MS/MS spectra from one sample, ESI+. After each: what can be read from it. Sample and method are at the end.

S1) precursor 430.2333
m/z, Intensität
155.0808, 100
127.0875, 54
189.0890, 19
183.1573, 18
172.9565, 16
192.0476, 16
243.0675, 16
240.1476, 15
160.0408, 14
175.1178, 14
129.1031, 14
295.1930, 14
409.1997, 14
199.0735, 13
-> Ion formula probably C23H32N3O5+. RT 118 s.
Assigned peaks: 295.1930: C20H25NO+•; 240.1476: C12H20N2O3+•; 199.0735: C11H9N3O+•; 189.0890: C10H11N3O+•; 155.0808: C7H11N2O2+; 129.1031: C6H13N2O+; 127.0875: C6H11N2O+

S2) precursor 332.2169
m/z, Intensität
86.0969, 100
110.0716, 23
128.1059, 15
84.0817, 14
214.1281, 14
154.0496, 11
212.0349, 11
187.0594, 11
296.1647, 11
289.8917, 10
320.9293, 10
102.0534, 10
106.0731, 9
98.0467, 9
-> Ion C15H30N3O5+, likely [M+H]+ of C15H29N3O5; structure open. This scan alone may not settle the call. RT 119 s.
Ranked candidates for C15H29N3O5 [M+H]+: Marimastat, CNC(=O)C(NC(=O)C(CC(C)C)C(O)C(=O)NO)C(C)(C)C, p=0.25; Ile-Ile-Ser, CCC(C)C(N)C(=O)NC(C(=O)NC(CO)C(=O)O)C(C)CC, p=0.06; Ile-Leu-Ser, CCC(C)C(N)C(=O)NC(CC(C)C)C(=O)NC(CO)C(=O)O, p=0.06; Leu-Leu-Ser, CC(C)CC(N)C(=O)NC(CC(C)C)C(=O)NC(CO)C(=O)O, p=0.06; Leu-Val-Thr, CC(C)CC(N)C(=O)NC(C(=O)NC(C(=O)O)C(C)O)C(C)C, p=0.05; none of these, p=0.52
Assigned peaks: 187.0594: C8H11O5+ loss of C7H19N3; 154.0496: C7H8NO3+ loss of C8H22N2O2; 110.0716: C5H8N3+; 86.0969: C5H12N+; 84.0817: C5H10N+

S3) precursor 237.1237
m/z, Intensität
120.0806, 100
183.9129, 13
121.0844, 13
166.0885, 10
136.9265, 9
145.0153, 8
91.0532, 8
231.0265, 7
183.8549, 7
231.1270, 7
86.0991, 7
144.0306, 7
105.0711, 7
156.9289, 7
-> Ion formula probably C12H17N2O3+. RT 118 s.
Ranked candidates for C12H16N2O3 [M+H]+: beta-Ala-Phe, NCCC(=O)NC(Cc1ccccc1)C(=O)O, p=0.19; Ala-phe, CC(N)C(=O)NC(Cc1ccccc1)C(=O)O, p=0.10; none of these, p=0.71
Assigned peaks: 120.0806: C8H10N+ loss of C4H7NO3

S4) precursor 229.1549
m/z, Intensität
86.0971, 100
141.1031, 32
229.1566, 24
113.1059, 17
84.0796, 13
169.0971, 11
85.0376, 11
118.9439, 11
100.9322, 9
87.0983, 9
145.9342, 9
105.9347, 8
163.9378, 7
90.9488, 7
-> Ion formula probably C11H21N2O3+. RT 98 s.
Assigned peaks: 229.1566: precursor; 169.0971: C8H13N2O2+ loss of C3H8O; 141.1031: C7H13N2O+ loss of C4H8O2; 86.0971: C5H12N+ loss of C6H9NO3

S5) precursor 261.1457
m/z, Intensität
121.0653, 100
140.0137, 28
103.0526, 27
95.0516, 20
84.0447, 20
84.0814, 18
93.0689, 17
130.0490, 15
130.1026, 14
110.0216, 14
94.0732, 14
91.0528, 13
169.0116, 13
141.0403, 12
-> Ion formula probably C11H21N2O5+. This scan alone may not settle the call. RT 118 s.
Ranked candidates for C11H20N2O5 [M+H]+: gamma-Glutamylleucine, CC(C)CC(NC(=O)CCC(N)C(=O)O)C(=O)O, p=0.21; gamma-Glu-Ile, CCC(C)C(NC(=O)CCC(N)C(=O)O)C(=O)O, p=0.15; none of these, p=0.64
Assigned peaks: 130.0490: C5H8NO3+ loss of C6H13NO2; 121.0653: C8H9O+ loss of C3H12N2O4; 93.0689: C7H9+ loss of C4H12N2O5; 84.0814: C5H10N+ loss of C6H11NO5; 84.0447: C4H6NO+ loss of C7H15NO4

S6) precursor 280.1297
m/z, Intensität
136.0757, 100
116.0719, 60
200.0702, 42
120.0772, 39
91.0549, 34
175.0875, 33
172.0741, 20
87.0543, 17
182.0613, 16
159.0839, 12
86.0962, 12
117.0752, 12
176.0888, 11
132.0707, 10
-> Tentatively asparaginyl-phenylalanine, NC(=O)CC(N)C(=O)NC(Cc1ccccc1)C(=O)O or a related isomer (C13H17N3O4, [M+H]+). Likely class: Carboxylic acids and derivatives. RT 108 s.
Ranked candidates for C13H17N3O4 [M+H]+: asparaginyl-phenylalanine, NC(=O)CC(N)C(=O)NC(Cc1ccccc1)C(=O)O, p=0.54; none of these, p=0.46
Assigned peaks: 200.0702: C12H10NO2+ loss of CH8N2O2; 175.0875: C10H11N2O+ loss of C3H7NO3; 136.0757: C8H10NO+ loss of C5H8N2O3; 120.0772: C3H10N3O2+ loss of C10H8O2; 91.0549: C7H7+ loss of C6H11N3O4; 87.0543: C3H7N2O+ loss of C10H11NO3; 86.0962: C5H12N+ loss of C8H6N2O4

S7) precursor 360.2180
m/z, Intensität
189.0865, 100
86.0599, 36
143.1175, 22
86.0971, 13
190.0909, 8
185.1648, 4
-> Ion formula probably C21H30NO4+. This scan alone may not settle the call. Much of the strong signal is not assigned to this ion. RT 94 s.

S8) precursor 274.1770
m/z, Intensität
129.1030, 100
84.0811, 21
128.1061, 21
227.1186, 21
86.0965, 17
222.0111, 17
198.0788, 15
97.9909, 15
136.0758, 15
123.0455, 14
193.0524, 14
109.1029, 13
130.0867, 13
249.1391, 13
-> Ion formula probably C12H24N3O4+. This scan alone may not settle the call. RT 115 s.

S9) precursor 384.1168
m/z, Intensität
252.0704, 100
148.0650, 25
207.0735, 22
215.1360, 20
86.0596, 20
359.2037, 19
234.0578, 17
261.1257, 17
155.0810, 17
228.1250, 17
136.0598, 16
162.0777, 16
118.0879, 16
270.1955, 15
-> Composition C14H18N5O8+; not identified further. This scan alone may not settle the call. RT 110 s.

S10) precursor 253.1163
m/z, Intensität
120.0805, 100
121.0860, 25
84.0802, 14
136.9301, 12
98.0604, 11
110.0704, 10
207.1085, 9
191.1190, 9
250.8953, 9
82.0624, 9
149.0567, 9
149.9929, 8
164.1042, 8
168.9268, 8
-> By mass alone: 120.0805 C8H10N+, 110.0704 C5H8N3+, 98.0604 C5H8NO+, 84.0802 C5H10N+. No formula scored well. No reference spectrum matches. RT 102 s.

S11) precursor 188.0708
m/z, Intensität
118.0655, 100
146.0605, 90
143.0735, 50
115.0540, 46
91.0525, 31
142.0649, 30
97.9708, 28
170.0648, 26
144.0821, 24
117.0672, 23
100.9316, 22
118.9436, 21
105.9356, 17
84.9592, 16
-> Composition C11H10NO2+; not identified further. RT 120 s.

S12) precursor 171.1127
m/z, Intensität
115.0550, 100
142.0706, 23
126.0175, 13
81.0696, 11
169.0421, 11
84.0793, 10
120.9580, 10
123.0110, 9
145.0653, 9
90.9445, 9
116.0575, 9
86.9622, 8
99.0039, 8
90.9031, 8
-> Ion formula probably C8H15N2O2+. Much of the strong signal is not assigned to this ion. RT 124 s.

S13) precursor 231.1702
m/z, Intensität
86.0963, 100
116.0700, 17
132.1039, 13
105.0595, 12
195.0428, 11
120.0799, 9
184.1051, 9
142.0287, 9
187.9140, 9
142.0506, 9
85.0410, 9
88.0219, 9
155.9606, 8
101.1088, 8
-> Ion C11H23N2O3+, likely [M+H]+ of C11H22N2O3; structure open. Likely class: Carboxylic acids and derivatives. RT 114 s.
Assigned peaks: 120.0799: C8H10N+ loss of C3H13NO3; 116.0700: C5H10NO2+ loss of C6H13NO; 86.0963: C5H12N+ loss of C6H11NO3

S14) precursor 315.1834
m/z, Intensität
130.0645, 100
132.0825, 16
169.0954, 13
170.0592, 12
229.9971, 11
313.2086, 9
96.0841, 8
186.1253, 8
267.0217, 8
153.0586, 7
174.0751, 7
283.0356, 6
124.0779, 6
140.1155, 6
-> Ion C17H23N4O2+, likely [M+H]+ of C17H22N4O2; structure open. This scan alone may not settle the call. RT 106 s.
Assigned peaks: 170.0592: C11H8NO+ loss of C6H15N3O; 130.0645: C9H8N+ loss of C8H15N3O2

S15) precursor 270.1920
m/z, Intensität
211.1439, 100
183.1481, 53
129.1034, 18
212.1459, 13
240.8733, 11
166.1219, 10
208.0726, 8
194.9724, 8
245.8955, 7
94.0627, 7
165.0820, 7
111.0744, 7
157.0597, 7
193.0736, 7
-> Ion formula probably C12H24N5O2+. RT 103 s.
Ranked candidates for C12H23N5O2 [M+H]+: cyclo(L-Leu-Arg), CC(C)CC1NC(=O)C(CCCNC(=N)N)NC1=O, p=0.39; none of these, p=0.61
Assigned peaks: 211.1439: C11H19N2O2+ loss of CH5N3; 166.1219: C10H16NO+ loss of C2H8N4O

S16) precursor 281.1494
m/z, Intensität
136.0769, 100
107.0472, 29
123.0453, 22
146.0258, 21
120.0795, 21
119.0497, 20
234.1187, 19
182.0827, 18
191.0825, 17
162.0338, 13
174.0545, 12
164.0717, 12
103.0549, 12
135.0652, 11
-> Ion formula probably C14H21N2O4+. This scan alone may not settle the call. RT 84 s.

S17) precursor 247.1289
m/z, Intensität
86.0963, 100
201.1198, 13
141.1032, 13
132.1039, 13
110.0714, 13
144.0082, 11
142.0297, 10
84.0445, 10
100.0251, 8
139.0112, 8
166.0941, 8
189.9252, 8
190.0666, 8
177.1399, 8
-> Ion formula probably C10H19N2O5+. Likely class: Carboxylic acids and derivatives. RT 96 s.
Ranked candidates for C10H18N2O5 [M+H]+: Asp-Ile, CCC(C)C(NC(=O)C(N)CC(=O)O)C(=O)O, p=0.14; Ile-Asp, CCC(C)C(N)C(=O)NC(CC(=O)O)C(=O)O, p=0.04; beta-Aspartylleucine, CC(C)CC(NC(=O)CC(N)C(=O)O)C(=O)O, p=0.03; none of these, p=0.79
Assigned peaks: 86.0963: C5H12N+ loss of C5H7NO5; 84.0445: C4H6NO+ loss of C6H13NO4

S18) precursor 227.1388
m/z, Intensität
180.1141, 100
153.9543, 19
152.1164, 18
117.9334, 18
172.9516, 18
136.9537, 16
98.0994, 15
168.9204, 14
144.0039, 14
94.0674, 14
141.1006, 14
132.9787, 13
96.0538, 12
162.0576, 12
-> Ion formula probably C11H19N2O3+. This spectrum alone may not be enough to confirm it. Much of the strong signal is not assigned to this ion. RT 97 s.

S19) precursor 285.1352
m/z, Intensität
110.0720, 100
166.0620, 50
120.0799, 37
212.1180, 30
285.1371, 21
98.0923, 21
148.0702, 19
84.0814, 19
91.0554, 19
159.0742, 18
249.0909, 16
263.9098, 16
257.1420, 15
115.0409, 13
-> Ion C15H17N4O2+, likely [M+H]+ of C15H16N4O2; structure open. This scan alone may not settle the call. RT 114 s.
Ranked candidates for C15H16N4O2 [M+H]+: CYCLO(-HIS-PHE), O=C1NC(Cc2cnc[nH]2)C(=O)NC1Cc1ccccc1, p=0.32; none of these, p=0.68
Assigned peaks: 285.1371: precursor; 249.0909: C15H11N3O+•; 212.1180: C13H14N3+ loss of C2H3NO2; 166.0620: C7H8N3O2+ loss of C8H9N; 120.0799: C8H10N+ loss of C7H7N3O2; 115.0409: C8H5N+•; 110.0720: C5H8N3+ loss of C10H9NO2; 84.0814: C5H10N+

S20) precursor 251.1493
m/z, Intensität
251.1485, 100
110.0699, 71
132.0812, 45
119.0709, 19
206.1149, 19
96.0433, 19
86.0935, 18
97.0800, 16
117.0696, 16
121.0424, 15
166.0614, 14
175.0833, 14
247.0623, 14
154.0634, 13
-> Ion formula probably C12H19N4O2+. This scan alone may not settle the call. RT 82 s.

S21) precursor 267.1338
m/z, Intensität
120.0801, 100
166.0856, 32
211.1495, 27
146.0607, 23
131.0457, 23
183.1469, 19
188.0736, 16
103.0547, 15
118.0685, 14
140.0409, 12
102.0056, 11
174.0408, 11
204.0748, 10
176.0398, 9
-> Ion formula probably C13H19N2O4+. RT 126 s.
Assigned peaks: 166.0856: C9H12NO2+ loss of C4H7NO2; 146.0607: C9H8NO+ loss of C4H11NO3; 131.0457: C4H7N2O3+ loss of C9H12O; 120.0801: C8H10N+ loss of C5H9NO4; 103.0547: C8H7+ loss of C5H12N2O4

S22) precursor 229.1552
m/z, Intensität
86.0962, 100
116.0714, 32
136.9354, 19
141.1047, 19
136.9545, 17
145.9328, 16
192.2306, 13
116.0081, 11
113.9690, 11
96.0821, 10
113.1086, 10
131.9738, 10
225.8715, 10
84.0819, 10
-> Composition C11H21N2O3+; not identified further. This scan alone may not settle the call. RT 120 s.

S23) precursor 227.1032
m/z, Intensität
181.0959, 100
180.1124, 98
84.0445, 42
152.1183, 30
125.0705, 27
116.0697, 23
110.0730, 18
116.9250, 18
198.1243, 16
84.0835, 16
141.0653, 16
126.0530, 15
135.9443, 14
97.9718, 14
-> Ion formula probably C10H15N2O4+. Much of the strong signal is not assigned to this ion. RT 88 s.

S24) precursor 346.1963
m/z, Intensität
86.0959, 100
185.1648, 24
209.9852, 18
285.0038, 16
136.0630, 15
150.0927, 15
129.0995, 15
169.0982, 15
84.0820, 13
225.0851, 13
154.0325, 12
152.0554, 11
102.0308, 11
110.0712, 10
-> Ion formula probably C15H28N3O6+. This scan alone may not settle the call. RT 84 s.
Ranked candidates for C15H27N3O6 [M+H]+: Leu-Asp-Val, CC(C)CC(N)C(=O)NC(CC(=O)O)C(=O)NC(C(=O)O)C(C)C, p=0.06; Leu-Val-Asp, CC(C)CC(N)C(=O)NC(C(=O)NC(CC(=O)O)C(=O)O)C(C)C, p=0.05; Ile-Val-Asp, CCC(C)C(N)C(=O)NC(C(=O)NC(CC(=O)O)C(=O)O)C(C)C, p=0.05; Val-Leu-Asp, CC(C)CC(NC(=O)C(N)C(C)C)C(=O)NC(CC(=O)O)C(=O)O, p=0.04; Val-Ile-Asp, CCC(C)C(NC(=O)C(N)C(C)C)C(=O)NC(CC(=O)O)C(=O)O, p=0.03; none of these, p=0.77
Assigned peaks: 185.1648: C10H21N2O+ loss of C5H7NO5; 152.0554: C4H10NO5+ loss of C11H18N2O; 136.0630: C7H8N2O+•; 110.0712: C5H8N3+; 86.0959: C5H12N+

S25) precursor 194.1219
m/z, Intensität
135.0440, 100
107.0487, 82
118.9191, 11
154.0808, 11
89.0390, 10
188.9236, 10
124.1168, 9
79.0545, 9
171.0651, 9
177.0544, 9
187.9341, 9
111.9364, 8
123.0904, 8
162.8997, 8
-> No formula scored well. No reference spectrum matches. RT 99 s.

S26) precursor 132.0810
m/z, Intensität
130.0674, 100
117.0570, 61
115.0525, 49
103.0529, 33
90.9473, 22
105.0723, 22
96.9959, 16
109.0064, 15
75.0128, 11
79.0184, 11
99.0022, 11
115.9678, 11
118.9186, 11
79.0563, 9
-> Composition C9H10N+; not identified further. Possibly formed in the source. Much of the strong signal is not assigned to this ion. RT 124 s.

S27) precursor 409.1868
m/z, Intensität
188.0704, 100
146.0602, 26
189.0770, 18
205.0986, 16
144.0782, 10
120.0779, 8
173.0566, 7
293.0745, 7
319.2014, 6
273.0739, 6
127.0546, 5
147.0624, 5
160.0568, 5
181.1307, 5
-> Ion C22H25N4O4+, likely [M+H]+ of C22H24N4O4; structure open. RT 125 s.
Assigned peaks: 189.0770: C9H9N4O+; 188.0704: C11H10NO2+; 173.0566: C6H9N2O4+; 146.0602: C9H8NO+; 127.0546: C10H7+

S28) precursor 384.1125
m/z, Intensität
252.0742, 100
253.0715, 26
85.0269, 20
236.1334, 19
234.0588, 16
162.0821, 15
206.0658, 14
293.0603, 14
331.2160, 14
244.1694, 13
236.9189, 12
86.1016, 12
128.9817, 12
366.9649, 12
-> Tentatively S-N6-succinyladenosine, O=C(O)CC(Nc1ncnc2c1ncn2C1OC(CO)C(O)C1O)C(=O)O (C14H17N5O8, [M+H]+). This scan alone may not settle the call. RT 116 s.
Ranked candidates for C14H17N5O8 [M+H]+: S-N6-succinyladenosine, O=C(O)CC(Nc1ncnc2c1ncn2C1OC(CO)C(O)C1O)C(=O)O, p=0.55; none of these, p=0.45
Assigned peaks: 293.0603: C7H11N5O8+•; 252.0742: C11H12N2O5+•; 234.0588: C6H10N4O6+•; 206.0658: C7H12NO6+ loss of C7H6N4O2; 128.9817: C4HO5+

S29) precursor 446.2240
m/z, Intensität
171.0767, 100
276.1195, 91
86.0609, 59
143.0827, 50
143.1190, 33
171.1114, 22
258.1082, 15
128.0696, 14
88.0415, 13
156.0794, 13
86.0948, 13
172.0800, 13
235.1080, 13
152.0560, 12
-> Ion C18H32N5O8+, likely [M+H]+ of C18H31N5O8; structure open. This scan alone may not settle the call. RT 100 s.
Assigned peaks: 276.1195: C10H18N3O6+ loss of C8H14N2O2; 258.1082: C10H16N3O5+ loss of C8H16N2O3; 235.1080: C12H15N2O3+; 171.0767: C7H11N2O3+; 86.0609: C4H8NO+

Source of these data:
Source given for the study: multiple bacteria species
MS platform: maXis
Preparation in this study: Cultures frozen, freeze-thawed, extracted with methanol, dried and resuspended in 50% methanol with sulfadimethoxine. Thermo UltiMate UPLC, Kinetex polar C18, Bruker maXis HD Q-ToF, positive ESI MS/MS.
Material: bacterial culture
Extract: methanol
Strain: Coprobacillus sp. D6 (29_1)
Method: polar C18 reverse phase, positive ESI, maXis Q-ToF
Medium: fecal culture medium with bile salts
Time: 72 h anaerobic incubation
Title: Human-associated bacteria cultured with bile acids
